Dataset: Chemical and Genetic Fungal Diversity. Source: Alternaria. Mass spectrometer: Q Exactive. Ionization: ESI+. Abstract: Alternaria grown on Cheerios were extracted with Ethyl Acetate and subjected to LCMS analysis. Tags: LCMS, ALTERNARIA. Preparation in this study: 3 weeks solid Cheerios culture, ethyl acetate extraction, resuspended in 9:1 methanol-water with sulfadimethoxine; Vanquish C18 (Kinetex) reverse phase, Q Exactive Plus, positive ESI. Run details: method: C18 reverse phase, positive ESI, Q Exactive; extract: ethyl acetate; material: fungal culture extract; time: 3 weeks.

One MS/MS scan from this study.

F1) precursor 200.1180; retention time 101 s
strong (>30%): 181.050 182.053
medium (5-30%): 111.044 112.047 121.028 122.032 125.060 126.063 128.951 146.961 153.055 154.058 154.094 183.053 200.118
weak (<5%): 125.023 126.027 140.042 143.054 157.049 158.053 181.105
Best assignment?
No confident match or formula.
